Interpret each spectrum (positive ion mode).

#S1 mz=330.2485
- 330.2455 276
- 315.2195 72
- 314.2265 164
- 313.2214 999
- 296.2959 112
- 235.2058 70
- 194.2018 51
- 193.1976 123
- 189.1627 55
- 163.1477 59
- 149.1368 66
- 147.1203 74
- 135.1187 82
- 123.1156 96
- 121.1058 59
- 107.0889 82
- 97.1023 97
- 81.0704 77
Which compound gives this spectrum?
Ranked ion formulas (unconfirmed): C18H36NO2S+, score 0.34. Precursor loses NH3 to 313.2214. By mass alone: 135.1187 C10H15+, 97.1023 C7H13+. Eluted at 414 s.

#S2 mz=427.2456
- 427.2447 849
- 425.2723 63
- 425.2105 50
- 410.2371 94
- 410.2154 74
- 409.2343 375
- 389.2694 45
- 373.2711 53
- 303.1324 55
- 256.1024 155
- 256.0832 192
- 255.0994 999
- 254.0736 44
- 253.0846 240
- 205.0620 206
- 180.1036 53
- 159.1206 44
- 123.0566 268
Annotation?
Ion formula probably C24H36NaO5+. Another ion of the same compound would help confirm this. (p = 0.88). Eluted at 266 s.
Annotated peaks: 253.0846: C14H14NaO3+; 255.0994: C14H16NaO3+; 409.2343: C24H34NaO4+; 427.2447: C24H36NaO5+ precursor

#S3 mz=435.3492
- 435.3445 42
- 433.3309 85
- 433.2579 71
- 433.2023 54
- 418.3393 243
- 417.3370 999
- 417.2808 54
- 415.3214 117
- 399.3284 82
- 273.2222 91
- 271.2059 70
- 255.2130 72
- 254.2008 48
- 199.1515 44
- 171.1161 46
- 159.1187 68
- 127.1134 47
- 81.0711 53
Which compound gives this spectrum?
C27H47O4+; most likely C27H46O4 as [M+H]+. No structure assigned. (p = 0.79). Eluted at 265 s.
Annotated peaks: 81.0711: C6H9+; 127.1134: C8H15O+; 159.1187: C12H15+; 199.1515: C15H19+; 273.2222: C19H29O+; 399.3284: C27H43O2+; 417.3370: C27H45O3+

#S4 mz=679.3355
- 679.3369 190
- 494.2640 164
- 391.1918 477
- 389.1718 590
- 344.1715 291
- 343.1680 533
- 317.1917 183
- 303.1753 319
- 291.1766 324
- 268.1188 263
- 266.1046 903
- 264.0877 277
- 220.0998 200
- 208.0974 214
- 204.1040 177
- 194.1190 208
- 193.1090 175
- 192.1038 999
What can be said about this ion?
Ion formula probably C34H48N4NaO9+. Another ion of the same compound would help confirm this. (p = 0.65). Eluted at 291 s.
Annotated peaks: 192.1038: C11H14NO2+; 204.1040: C12H14NO2+; 220.0998: C12H14NO3+; 679.3369: C34H48N4NaO9+ precursor

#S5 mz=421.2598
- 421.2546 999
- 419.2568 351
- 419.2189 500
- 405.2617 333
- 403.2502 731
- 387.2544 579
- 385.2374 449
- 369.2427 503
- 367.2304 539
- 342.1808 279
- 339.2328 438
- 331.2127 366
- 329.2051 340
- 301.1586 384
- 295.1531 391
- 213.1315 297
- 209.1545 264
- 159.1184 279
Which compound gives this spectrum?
Precursor loses H2O to 403.2502, 2 H2O to 385.2374, 3 H2O to 367.2304. Eluted at 247 s.

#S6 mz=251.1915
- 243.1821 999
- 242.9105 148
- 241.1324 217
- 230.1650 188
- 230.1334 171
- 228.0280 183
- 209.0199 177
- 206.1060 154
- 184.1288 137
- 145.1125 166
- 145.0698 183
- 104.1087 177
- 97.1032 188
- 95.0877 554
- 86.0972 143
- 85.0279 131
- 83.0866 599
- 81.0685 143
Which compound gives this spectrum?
By mass alone: 104.1087 C5H14NO+, 86.0972 C5H12N+. Commonly read as 104.1087 (choline), though other structures fit. Eluted at 419 s.

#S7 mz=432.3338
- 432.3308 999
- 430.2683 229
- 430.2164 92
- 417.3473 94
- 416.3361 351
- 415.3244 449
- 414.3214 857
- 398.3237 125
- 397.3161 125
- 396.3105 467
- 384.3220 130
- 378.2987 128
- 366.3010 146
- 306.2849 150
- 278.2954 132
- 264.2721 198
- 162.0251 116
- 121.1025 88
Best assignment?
Ion formula probably C23H46NO6+. (p = 0.57). Eluted at 419 s.
Annotated peaks: 121.1025: C9H13+; 264.2721: C18H34N+; 306.2849: C20H36NO+; 366.3010: C22H40NO3+; 396.3105: C23H42NO4+; 414.3214: C23H44NO5+; 432.3308: C23H46NO6+ precursor

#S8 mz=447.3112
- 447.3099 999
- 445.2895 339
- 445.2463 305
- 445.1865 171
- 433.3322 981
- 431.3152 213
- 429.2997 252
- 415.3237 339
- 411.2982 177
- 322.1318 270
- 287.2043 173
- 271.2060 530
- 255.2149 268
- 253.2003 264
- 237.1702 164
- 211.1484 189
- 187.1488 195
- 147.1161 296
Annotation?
Precursor loses H2O to 429.2997. Eluted at 237 s.

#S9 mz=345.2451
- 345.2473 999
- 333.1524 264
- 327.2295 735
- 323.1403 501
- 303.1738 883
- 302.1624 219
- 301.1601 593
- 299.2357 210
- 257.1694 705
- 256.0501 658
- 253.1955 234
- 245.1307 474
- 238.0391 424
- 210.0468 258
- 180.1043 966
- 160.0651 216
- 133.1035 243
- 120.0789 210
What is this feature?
Not annotated. Eluted at 267 s.

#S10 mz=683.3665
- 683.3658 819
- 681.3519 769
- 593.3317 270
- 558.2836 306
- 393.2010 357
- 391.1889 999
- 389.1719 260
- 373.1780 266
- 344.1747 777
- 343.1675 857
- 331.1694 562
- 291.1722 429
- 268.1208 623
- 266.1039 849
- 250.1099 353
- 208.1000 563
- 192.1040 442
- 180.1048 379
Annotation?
Ranked ion formulas (unconfirmed): C36H51N4O9+, score 0.12. Eluted at 281 s.

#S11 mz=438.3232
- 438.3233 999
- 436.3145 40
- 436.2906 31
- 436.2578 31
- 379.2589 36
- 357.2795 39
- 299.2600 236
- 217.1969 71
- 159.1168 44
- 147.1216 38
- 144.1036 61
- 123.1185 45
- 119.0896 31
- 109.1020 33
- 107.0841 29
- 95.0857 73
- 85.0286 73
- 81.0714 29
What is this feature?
Ion formula probably C25H44NO5+. (p = 0.61). Eluted at 412 s.
Annotated peaks: 81.0714: C6H9+; 85.0286: C4H5O2+; 95.0857: C7H11+; 109.1020: C8H13+; 123.1185: C9H15+; 144.1036: C7H14NO2+; 159.1168: C12H15+; 217.1969: C16H25+; 299.2600: C18H35O3+; 357.2795: C24H37O2+; 438.3233: C25H44NO5+ precursor

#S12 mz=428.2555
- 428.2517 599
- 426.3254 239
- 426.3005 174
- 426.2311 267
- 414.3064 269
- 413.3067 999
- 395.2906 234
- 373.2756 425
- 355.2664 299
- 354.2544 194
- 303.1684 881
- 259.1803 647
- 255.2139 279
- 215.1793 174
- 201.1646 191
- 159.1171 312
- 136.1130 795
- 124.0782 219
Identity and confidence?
Precursor loses C2H2O3 to 354.2544. Eluted at 309 s.

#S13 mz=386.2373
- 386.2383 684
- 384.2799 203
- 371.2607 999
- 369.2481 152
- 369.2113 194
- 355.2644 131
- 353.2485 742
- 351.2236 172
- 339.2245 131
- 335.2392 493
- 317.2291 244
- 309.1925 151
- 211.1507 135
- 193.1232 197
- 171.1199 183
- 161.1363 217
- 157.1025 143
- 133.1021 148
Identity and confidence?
Precursor loses NH3 to 369.2113. Eluted at 309 s.

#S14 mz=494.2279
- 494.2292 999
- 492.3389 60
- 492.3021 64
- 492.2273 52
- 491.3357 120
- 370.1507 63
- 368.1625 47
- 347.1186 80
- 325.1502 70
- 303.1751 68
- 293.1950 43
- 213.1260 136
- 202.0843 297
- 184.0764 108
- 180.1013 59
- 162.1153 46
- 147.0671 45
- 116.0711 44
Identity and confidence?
By mass alone: 116.0711 C5H10NO2+. Eluted at 241 s.

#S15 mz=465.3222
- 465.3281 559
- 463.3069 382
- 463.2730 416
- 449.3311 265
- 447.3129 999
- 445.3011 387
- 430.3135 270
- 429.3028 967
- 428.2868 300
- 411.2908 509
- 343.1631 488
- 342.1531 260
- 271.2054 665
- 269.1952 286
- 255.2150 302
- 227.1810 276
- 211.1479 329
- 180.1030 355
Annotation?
Ion formula probably C27H45O6+. Eluted at 237 s.

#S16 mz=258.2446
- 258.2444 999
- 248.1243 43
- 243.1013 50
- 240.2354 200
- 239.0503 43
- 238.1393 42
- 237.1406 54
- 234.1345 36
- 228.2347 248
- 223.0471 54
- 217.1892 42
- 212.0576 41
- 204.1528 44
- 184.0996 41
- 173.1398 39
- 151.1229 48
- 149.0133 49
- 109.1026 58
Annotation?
Composition C15H32NO2+; not identified further. Eluted at 369 s.

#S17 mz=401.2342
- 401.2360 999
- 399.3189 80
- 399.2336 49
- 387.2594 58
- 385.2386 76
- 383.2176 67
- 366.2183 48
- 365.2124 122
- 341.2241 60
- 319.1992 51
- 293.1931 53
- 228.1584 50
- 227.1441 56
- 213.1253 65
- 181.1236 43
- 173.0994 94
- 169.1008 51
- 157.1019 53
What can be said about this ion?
Ion formula probably C24H33O5+. Eluted at 276 s.

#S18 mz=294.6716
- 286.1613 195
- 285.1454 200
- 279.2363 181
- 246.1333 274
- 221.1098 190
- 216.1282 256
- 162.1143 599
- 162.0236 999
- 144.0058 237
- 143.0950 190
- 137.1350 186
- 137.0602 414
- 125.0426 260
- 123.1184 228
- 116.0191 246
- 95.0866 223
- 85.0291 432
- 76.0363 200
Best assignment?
Unassigned. Eluted at 323 s.

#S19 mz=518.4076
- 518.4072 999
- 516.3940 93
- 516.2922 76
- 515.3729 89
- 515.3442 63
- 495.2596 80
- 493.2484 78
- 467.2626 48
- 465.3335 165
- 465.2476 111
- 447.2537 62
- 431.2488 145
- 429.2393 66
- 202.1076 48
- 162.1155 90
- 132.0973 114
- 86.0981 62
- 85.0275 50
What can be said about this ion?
By mass alone: 86.0981 C5H12N+. Commonly read as 86.0981 (leucine or isoleucine immonium), though other structures fit. Eluted at 383 s.

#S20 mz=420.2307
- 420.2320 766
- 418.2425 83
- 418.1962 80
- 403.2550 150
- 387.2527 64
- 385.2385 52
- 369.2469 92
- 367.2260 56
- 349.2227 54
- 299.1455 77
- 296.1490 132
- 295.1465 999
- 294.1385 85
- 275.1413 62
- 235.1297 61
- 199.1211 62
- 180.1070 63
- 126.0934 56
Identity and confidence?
Ion formula probably C25H30N3O3+. (p = 0.57). Eluted at 239 s.
Annotated peaks: 126.0934: C7H12NO+; 275.1413: C15H19N2O3+; 295.1465: C18H19N2O2+; 299.1455: C22H19O+; 349.2227: C24H29O2+; 420.2320: C25H30N3O3+ precursor

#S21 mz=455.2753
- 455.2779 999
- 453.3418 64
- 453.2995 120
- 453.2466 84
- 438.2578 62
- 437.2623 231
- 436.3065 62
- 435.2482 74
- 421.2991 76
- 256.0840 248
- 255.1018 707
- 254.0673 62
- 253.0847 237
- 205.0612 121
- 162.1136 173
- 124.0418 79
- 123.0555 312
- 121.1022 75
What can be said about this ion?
Ranked ion formulas (unconfirmed): C23H39N2O7+, score 0.59. If right, neutral C23H38N2O7, [M+H]+. Under C23H39N2O7+: peaks explained: 256.0840 C11H14NO6+, 255.1018 C11H15N2O5+, 254.0673 C11H12NO6+, 253.0847 C11H13N2O5+, 205.0612 C10H9N2O3+, 162.1136 C7H16NO3+, 124.0418 C6H6NO2+, 123.0555 C6H7N2O+, 121.1022 C9H13+. Precursor loses H2O to 437.2623. Eluted at 324 s.

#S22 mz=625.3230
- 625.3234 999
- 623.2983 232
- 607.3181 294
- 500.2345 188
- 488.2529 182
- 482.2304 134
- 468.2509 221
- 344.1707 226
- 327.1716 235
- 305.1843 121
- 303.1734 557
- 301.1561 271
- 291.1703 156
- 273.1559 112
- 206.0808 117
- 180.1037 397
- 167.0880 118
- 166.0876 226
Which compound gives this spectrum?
Precursor loses H2O to 607.3181. Eluted at 252 s.

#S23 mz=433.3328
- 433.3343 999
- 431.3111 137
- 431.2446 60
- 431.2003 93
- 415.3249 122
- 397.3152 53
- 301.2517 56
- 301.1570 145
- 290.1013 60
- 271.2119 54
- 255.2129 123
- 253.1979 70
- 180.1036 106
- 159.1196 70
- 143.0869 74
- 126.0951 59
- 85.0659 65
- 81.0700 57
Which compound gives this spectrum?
Ion formula probably C27H45O4+. Eluted at 236 s.

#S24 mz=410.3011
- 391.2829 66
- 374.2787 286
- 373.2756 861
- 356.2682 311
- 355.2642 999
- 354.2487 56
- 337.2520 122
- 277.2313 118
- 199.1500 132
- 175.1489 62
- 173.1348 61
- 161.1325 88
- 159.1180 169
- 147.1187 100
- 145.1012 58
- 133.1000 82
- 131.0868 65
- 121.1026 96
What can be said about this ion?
Ion formula probably C24H41O5+. What was isolated is the M+1 isotope of that ion. (p = 0.79). Eluted at 329 s.

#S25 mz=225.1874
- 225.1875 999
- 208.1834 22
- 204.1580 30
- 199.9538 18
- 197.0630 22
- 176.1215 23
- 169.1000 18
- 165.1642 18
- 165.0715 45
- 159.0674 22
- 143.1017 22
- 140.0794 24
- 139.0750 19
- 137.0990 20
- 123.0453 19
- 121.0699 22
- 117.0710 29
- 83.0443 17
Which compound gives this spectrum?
By mass alone: 137.0990 C9H13O+. Eluted at 377 s.

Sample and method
Organism: Mus musculus
MS platform: maXis
Preparation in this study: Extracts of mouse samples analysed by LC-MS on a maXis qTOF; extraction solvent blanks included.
Run details: model: MUP-uPA; genotype: Cd8a knockout
Project: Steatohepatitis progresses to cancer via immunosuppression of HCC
Tags: HCC, NAFLD, NASH
